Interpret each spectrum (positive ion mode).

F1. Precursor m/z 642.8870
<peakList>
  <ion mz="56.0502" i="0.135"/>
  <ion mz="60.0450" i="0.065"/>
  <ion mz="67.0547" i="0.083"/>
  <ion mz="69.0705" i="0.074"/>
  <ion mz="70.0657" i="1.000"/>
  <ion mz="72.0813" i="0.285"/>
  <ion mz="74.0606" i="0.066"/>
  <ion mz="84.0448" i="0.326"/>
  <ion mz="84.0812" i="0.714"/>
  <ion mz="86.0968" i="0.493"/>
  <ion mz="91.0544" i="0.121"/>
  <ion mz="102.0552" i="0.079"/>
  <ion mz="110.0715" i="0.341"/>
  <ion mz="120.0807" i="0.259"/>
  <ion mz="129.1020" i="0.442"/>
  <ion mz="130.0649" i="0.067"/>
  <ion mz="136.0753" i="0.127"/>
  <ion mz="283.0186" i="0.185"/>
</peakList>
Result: Small ions: 130.0649 C9H8N+, 120.0807 C8H10N+, 110.0715 C5H8N3+, 102.0552 C4H8NO2+, 91.0544 C7H7+, 86.0968 C5H12N+, 84.0812 C5H10N+, 84.0448 C4H6NO+, 74.0606 C3H8NO+, 72.0813 C4H10N+, 70.0657 C4H8N+, 69.0705 C5H9+, 67.0547 C5H7+, 60.0450 C2H6NO+, 56.0502 C3H6N+. Eluted at 354 s.

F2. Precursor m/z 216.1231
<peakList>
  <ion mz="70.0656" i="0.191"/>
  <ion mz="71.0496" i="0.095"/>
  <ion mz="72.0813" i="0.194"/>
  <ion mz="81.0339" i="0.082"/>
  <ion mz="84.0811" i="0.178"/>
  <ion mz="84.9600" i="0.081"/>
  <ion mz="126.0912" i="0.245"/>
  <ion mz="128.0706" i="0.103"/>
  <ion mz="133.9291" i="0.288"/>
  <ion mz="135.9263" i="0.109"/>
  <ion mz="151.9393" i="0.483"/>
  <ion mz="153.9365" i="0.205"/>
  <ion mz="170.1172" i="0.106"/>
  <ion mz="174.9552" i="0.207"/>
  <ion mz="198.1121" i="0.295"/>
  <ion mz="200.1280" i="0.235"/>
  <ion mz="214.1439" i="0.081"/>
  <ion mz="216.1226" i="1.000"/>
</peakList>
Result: Tentative composition C10H18NO4+. Eluted at 354 s.
Peak assignments: 216.1226 precursor | 198.1121 C10H16NO3+ loss of H2O | 170.1172 C9H16NO2+ loss of CH2O2 | 128.0706 C6H10NO2+ loss of C4H8O2 | 126.0912 C7H12NO+ loss of C3H6O3 | 84.0811 C5H10N+ | 81.0339 C5H5O+ | 72.0813 C4H10N+ | 71.0496 C4H7O+ | 70.0656 C4H8N+

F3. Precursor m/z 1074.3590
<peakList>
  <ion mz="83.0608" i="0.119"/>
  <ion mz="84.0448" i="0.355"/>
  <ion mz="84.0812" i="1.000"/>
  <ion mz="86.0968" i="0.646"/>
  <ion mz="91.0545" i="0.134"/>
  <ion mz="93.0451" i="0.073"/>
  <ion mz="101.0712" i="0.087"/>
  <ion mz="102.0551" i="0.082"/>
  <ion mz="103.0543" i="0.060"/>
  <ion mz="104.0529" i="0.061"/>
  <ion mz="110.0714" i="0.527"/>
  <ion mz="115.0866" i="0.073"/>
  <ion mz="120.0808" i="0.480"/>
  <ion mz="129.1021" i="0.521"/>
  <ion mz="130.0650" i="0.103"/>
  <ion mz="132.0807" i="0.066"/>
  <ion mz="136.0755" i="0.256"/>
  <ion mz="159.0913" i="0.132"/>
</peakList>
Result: Small ions: 159.0913 C10H11N2+, 132.0807 C9H10N+, 130.0650 C9H8N+, 120.0808 C8H10N+, 115.0866 C5H11N2O+, 110.0714 C5H8N3+, 103.0543 C8H7+, 102.0551 C4H8NO2+, 101.0712 C4H9N2O+, 93.0451 C5H5N2+, 91.0545 C7H7+, 86.0968 C5H12N+, 84.0812 C5H10N+, 84.0448 C4H6NO+, 83.0608 C4H7N2+. Eluted at 356 s.

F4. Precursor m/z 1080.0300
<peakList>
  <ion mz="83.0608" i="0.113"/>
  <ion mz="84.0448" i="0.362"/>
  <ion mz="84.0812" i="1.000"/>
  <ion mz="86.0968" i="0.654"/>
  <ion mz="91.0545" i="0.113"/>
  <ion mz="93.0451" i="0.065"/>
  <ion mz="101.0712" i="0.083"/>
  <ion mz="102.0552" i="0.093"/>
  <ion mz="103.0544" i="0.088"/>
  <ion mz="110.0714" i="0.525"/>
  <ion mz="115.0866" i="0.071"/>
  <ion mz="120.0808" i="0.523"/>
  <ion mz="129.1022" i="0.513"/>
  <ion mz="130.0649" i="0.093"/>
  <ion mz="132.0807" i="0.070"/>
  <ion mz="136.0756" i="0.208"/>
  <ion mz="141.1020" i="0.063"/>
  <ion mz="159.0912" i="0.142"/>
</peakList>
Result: Small ions: 159.0912 C10H11N2+, 132.0807 C9H10N+, 130.0649 C9H8N+, 120.0808 C8H10N+, 115.0866 C5H11N2O+, 110.0714 C5H8N3+, 103.0544 C8H7+, 102.0552 C4H8NO2+, 101.0712 C4H9N2O+, 93.0451 C5H5N2+, 91.0545 C7H7+, 86.0968 C5H12N+, 84.0812 C5H10N+, 84.0448 C4H6NO+, 83.0608 C4H7N2+. Eluted at 356 s.

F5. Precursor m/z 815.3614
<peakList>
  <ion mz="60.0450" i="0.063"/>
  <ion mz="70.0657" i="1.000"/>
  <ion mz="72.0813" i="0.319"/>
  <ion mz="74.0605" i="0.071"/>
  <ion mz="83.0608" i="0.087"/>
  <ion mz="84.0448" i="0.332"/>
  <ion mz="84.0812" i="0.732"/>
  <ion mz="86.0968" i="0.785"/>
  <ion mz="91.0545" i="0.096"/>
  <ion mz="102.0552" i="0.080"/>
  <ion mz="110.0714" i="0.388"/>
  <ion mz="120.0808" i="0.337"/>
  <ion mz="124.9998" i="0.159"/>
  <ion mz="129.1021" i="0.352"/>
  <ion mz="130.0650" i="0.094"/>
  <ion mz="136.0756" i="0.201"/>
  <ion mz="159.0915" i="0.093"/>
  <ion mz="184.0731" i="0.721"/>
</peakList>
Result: Small ions: 159.0915 C10H11N2+, 130.0650 C9H8N+, 120.0808 C8H10N+, 110.0714 C5H8N3+, 102.0552 C4H8NO2+, 91.0545 C7H7+, 86.0968 C5H12N+, 84.0812 C5H10N+, 84.0448 C4H6NO+, 83.0608 C4H7N2+, 74.0605 C3H8NO+, 72.0813 C4H10N+, 70.0657 C4H8N+, 60.0450 C2H6NO+. Eluted at 356 s.

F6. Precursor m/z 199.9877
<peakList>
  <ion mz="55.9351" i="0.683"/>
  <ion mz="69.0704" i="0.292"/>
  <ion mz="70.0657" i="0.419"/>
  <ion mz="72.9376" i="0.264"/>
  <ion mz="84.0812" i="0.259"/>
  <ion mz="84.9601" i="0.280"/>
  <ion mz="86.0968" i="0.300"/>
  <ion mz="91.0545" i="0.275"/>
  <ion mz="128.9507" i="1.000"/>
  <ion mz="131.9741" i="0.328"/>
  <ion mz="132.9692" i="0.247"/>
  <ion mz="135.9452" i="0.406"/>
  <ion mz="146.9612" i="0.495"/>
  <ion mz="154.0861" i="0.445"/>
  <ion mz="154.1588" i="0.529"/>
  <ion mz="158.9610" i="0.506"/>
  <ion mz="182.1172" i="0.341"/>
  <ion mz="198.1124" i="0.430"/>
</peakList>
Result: Likely inorganic or metal-containing ion. A better scan would help confirm this. Eluted at 359 s.

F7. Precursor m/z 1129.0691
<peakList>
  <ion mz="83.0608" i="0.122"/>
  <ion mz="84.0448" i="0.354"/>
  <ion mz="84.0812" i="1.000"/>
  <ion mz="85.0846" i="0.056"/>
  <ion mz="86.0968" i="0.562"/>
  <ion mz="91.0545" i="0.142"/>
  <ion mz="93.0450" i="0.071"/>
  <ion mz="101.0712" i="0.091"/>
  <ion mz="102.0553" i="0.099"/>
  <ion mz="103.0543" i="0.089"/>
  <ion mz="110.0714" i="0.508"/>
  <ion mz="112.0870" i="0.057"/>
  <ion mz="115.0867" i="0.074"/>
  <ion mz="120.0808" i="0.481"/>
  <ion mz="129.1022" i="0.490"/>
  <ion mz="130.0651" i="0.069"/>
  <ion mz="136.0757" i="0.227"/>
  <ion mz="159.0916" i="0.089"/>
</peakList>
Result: Small ions: 159.0916 C10H11N2+, 130.0651 C9H8N+, 120.0808 C8H10N+, 115.0867 C5H11N2O+, 112.0870 C5H10N3+, 110.0714 C5H8N3+, 103.0543 C8H7+, 102.0553 C4H8NO2+, 101.0712 C4H9N2O+, 93.0450 C5H5N2+, 91.0545 C7H7+, 86.0968 C5H12N+, 84.0812 C5H10N+, 84.0448 C4H6NO+, 83.0608 C4H7N2+. Eluted at 360 s.

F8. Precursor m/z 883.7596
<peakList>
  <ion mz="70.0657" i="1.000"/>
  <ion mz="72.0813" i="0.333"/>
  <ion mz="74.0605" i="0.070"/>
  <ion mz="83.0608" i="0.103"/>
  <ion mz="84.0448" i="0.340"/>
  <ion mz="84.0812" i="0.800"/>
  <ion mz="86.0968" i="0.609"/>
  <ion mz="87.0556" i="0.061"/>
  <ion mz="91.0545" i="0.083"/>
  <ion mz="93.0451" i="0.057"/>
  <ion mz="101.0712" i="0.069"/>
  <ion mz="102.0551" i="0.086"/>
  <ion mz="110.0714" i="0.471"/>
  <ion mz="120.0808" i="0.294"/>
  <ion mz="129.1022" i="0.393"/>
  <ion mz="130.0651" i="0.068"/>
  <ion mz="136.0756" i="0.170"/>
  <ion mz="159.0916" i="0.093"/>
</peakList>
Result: Small ions: 159.0916 C10H11N2+, 130.0651 C9H8N+, 120.0808 C8H10N+, 110.0714 C5H8N3+, 102.0551 C4H8NO2+, 101.0712 C4H9N2O+, 93.0451 C5H5N2+, 91.0545 C7H7+, 87.0556 C3H7N2O+, 86.0968 C5H12N+, 84.0812 C5H10N+, 84.0448 C4H6NO+, 83.0608 C4H7N2+, 74.0605 C3H8NO+, 72.0813 C4H10N+, 70.0657 C4H8N+. Eluted at 361 s.

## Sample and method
Organism or sample type: Mus musculus
Instrument: Q Exactive Plus
Sample metadata: method: C8 column, positive mode, Q Exactive Plus; health: acute Chagas disease; material: liver; time: 17 days after infection; treatment: infected, carnitine; strain: C3H/HeJ
Dataset: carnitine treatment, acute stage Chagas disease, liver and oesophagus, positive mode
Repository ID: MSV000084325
